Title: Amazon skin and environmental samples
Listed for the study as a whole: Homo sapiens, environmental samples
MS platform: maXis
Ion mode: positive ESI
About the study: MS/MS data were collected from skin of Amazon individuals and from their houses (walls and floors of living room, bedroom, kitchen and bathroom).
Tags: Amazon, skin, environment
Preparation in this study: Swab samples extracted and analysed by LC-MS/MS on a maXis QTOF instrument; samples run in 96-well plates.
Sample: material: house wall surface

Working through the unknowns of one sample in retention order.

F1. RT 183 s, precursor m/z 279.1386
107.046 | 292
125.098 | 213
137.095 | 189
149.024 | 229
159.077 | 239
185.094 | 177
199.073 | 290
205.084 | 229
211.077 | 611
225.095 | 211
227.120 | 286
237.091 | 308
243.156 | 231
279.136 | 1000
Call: Neutral losses: C3H6 to 237.091. No formula scored well. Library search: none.

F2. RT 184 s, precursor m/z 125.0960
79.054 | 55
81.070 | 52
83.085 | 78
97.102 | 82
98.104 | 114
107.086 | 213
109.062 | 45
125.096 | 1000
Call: Neutral losses: H2O to 107.086, C2H2O to 83.085, C2H6O to 79.054. Peaks explained: 107.086 C8H11+, 83.085 C6H11+, 79.054 C6H7+. C8H13O+; most likely C8H12O as [M+H]+. No structure assigned.
Possible structures (probability): gamma-Octanolactone, CCCCC1CCC(=O)O1 as [M+H-H2O]+, p=10% | 3-Isopropyl-2-cyclopenten-1-one, CC(C)C1=CC(=O)CC1 as [M+H]+, p=4% | 2,5-dimethylcyclohex-2-en-1-one, CC1=CCC(C)CC1=O as [M+H]+, p=3% | something else, p=83%

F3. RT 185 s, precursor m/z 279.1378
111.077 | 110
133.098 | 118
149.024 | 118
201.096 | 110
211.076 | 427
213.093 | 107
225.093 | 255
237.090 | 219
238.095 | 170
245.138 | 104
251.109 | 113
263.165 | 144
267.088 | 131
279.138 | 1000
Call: Neutral losses: C3H6 to 237.090, C5H8 to 211.076. Fragment formulas: 237.090 C16H13O2+, 211.076 C14H11O2+. Ion formula probably C19H19O2+.

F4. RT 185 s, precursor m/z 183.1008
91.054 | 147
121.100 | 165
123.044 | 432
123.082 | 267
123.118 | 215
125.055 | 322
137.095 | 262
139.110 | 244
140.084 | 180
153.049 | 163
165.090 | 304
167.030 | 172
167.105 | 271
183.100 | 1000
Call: Neutral losses: H2O to 165.090, CO2 to 139.110, CH2O2 to 137.095. Small ions: 123.044 C7H7O2+, 91.054 C7H7+. Possible markers: 91.054 (benzyl or tropylium). No formula scored well. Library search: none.

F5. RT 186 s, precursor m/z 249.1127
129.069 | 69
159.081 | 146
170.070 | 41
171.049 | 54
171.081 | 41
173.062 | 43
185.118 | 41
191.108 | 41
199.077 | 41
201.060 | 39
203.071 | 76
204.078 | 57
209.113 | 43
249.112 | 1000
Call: Neutral losses: C2H6O to 203.071. Peaks explained: 203.071 C12H11O3+, 159.081 C11H11O+, 129.069 C10H9+. Ion formula C14H17O4+; adduct and structure open.

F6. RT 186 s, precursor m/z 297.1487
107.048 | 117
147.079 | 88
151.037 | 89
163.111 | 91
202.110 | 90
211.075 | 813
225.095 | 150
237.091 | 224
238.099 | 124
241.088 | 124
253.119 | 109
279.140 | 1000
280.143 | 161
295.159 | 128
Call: Ion formula C19H21O3+; adduct and structure open. This scan alone may not settle the call.

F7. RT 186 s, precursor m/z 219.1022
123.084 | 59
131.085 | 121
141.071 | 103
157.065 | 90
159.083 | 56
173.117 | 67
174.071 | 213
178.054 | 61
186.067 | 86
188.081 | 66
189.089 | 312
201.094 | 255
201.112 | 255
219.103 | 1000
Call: Main product ions: 157.065 C11H9O+, 141.071 C11H9+, 131.085 C10H11+. Ion formula C13H15O3+; adduct and structure open.

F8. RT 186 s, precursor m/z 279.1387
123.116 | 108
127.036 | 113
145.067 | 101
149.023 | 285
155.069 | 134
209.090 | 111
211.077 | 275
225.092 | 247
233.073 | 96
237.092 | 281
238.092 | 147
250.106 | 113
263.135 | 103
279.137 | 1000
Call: Neutral losses: C3H6 to 237.092, C5H8 to 211.077. Ion formula probably C19H19O2+. This scan alone may not settle the call.

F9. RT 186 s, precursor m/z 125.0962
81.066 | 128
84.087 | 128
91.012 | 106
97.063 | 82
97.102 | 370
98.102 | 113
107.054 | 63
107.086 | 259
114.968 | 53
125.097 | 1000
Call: Neutral losses: H2O to 107.086, CO to 97.102. Ion formula C8H13O+; adduct and structure open. This scan alone may not settle the call.

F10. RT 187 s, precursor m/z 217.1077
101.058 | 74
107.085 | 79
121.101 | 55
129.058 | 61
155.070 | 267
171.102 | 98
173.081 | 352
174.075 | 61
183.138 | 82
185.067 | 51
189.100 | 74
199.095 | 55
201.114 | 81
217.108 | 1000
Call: Neutral losses: CH2O2 to 171.102. Fragments: 173.081 C8H13O4+, 171.102 C9H15O3+, 155.070 C8H11O3+, 107.085 C8H11+. Ion formula probably C10H17O5+.

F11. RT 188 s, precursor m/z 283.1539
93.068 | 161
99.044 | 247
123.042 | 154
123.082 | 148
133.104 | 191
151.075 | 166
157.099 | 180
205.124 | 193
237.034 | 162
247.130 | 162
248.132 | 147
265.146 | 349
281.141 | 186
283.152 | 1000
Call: Ion formula C15H23O5+; adduct and structure open. This scan alone may not settle the call.

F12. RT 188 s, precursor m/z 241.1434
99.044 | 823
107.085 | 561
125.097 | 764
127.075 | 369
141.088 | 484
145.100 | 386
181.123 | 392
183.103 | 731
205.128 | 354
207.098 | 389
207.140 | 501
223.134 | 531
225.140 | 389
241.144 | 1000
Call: Neutral losses: C2H4O2 to 181.123. Fragments: 125.097 C8H13O+, 99.044 C5H7O2+. Ion formula probably C13H21O4+.

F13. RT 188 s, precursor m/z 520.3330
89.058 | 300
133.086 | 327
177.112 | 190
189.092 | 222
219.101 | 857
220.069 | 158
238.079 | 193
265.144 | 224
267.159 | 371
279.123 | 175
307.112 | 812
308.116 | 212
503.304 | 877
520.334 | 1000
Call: Neutral losses: NH3 to 503.304. Ion formula probably C22H50NO12+. This ion alone may not settle the call.

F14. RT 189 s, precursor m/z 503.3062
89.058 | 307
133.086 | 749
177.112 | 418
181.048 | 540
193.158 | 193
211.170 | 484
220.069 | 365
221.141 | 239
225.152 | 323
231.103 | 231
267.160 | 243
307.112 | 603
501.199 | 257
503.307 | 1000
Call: Ion formula C22H47O12+; adduct and structure open. This scan alone may not settle the call. Much of the strong signal is not assigned to this ion.

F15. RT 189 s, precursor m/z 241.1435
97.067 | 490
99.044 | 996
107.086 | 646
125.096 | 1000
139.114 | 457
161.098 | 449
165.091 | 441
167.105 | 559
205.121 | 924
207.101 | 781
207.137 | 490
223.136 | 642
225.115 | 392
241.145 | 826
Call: Neutral losses: 2 H2O to 205.121. Ion formula C13H21O4+; adduct and structure open.

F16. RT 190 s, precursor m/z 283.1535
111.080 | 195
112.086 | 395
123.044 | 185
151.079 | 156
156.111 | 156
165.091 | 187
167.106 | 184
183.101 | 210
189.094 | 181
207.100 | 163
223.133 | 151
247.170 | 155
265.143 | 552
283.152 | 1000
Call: Neutral losses: H2O to 265.143, C2H4O2 to 223.133. Fragments: 265.143 C15H21O4+, 183.101 C10H15O3+, 165.091 C10H13O2+, 111.080 C7H11O+. Ion formula C15H23O5+; adduct and structure open.

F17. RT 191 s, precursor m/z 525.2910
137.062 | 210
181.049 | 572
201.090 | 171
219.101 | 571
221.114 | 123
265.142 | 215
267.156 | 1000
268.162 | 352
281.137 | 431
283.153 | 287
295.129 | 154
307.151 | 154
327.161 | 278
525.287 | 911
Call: Tentatively undecaethylene glycol, OCCOCCOCCOCCOCCOCCOCCOCCOCCOCCOCCO (C22H46O12, [M+Na]+). This ion alone may not settle the call.

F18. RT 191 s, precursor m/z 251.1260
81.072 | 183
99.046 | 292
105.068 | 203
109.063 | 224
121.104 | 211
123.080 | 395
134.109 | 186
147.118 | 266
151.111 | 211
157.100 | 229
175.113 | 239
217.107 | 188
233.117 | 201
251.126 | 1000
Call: Neutral losses: C6H10O4 to 105.068. Ion formula probably C12H20NaO4+. This scan alone may not settle the call.

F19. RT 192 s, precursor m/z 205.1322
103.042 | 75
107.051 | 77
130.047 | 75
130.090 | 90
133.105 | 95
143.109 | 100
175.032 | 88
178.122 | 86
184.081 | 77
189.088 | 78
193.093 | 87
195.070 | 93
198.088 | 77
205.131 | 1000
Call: Neutral losses: HCN to 178.122. Ion formula probably C10H18N2NaO+. This ion alone may not settle the call.

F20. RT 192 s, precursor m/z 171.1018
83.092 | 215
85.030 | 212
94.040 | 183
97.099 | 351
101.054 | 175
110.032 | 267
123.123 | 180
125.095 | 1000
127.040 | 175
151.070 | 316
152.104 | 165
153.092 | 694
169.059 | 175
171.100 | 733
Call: Neutral losses: H2O to 153.092, CH2O2 to 125.095. Small ions: 127.040 C6H7O3+. No formula scored well. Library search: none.

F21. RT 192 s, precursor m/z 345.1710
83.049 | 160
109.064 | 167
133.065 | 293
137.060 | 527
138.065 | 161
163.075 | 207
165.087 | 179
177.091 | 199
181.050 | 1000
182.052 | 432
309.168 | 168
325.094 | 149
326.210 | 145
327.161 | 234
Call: Neutral losses: H2O to 327.161. Peaks explained: 181.050 C9H9O4+, 137.060 C8H9O2+. C20H25O5+; most likely C20H24O5 as [M+H]+. No structure assigned.
Possible structures for C20H24O5 [M+H]+ (probability): 3,4-Divanillyltetrahydrofuran, COc1cc(CC2COCC2Cc2ccc(O)c(OC)c2)ccc1O, p=13% | something else, p=87%

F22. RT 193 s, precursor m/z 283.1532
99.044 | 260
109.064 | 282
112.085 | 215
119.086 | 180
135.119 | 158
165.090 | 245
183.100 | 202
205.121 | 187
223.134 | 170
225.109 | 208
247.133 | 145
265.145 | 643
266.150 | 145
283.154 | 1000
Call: Neutral losses: 2 H2O to 247.133. Peaks explained: 265.145 C15H21O4+, 99.044 C5H7O2+. Ion formula probably C15H23O5+.

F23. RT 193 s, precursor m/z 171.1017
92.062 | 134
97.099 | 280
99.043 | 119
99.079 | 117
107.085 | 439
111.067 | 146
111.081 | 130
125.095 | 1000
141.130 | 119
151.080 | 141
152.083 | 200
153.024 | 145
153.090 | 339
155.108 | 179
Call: Neutral losses: CH2O2 to 125.095, C2H4O2 to 111.081, CH2O2 + H2O to 107.085. Fragments: 125.095 C8H13O+, 111.081 C7H11O+, 107.085 C8H11+, 99.043 C5H7O2+. C9H15O3+; most likely C9H14O3 as [M+H]+. No structure assigned.

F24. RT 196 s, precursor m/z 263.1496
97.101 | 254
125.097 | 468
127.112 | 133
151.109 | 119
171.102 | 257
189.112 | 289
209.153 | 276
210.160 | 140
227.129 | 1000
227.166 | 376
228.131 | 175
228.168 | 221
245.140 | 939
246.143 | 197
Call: Neutral losses: H2O to 245.140, 2 H2O to 227.129. Main product ions: 245.140 C12H21O5+, 227.129 C12H19O4+, 189.112 C9H17O4+, 125.097 C8H13O+. Tentatively the lipid MG 9:1;O2 (C12H22O6, [M+H]+).

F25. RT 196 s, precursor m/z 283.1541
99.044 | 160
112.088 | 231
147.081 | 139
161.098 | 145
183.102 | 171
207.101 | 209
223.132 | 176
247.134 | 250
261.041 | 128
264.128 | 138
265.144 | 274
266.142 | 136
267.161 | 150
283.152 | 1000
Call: Neutral losses: H2O to 265.144, 2 H2O to 247.134, C2H4O2 to 223.132. C15H23O5+; most likely C15H22O5 as [M+H]+. No structure assigned.

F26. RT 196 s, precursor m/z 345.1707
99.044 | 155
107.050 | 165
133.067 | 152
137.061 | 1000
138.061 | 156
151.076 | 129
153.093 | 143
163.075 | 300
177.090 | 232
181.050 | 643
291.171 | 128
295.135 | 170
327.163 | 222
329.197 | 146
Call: Fragment formulas: 181.050 C9H9O4+, 137.061 C8H9O2+. C20H25O5+; most likely C20H24O5 as [M+H]+. No structure assigned.
Possible structures (probability): 3,4-Divanillyltetrahydrofuran, COc1cc(CC2COCC2Cc2ccc(O)c(OC)c2)ccc1O as [M+H]+, p=6% | Secoisolariciresinol, COc1cc(CC(CO)C(CO)Cc2ccc(O)c(OC)c2)ccc1O as [M+H-H2O]+, p=4% | something else, p=90%

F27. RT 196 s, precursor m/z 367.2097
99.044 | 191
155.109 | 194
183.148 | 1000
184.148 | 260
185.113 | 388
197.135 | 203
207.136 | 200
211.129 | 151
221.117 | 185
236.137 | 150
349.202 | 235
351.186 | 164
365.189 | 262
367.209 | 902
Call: Ion formula probably C18H32NaO6+. This spectrum alone may not be enough to confirm it. Much of the strong signal is not assigned to this ion.

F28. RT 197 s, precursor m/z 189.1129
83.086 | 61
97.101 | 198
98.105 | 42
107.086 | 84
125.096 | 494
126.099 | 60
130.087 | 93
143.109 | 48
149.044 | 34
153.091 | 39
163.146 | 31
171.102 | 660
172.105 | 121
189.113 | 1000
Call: Neutral losses: H2O to 171.102, CH2O2 + H2O to 125.096. Ion formula C9H17O4+; adduct and structure open. This scan alone may not settle the call.
Possible structures for C9H16O4 [M+H]+ (probability): Azelaic acid, O=C(O)CCCCCCCC(=O)O, p=29% | something else, p=71%

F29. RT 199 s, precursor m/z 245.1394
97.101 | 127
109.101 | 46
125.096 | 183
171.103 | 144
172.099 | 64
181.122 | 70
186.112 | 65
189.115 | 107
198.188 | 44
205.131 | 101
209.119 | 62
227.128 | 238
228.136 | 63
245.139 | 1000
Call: Neutral losses: H2O to 227.128. Fragment formulas: 227.128 C12H19O4+, 125.096 C8H13O+. Ion formula C12H21O5+; adduct and structure open.
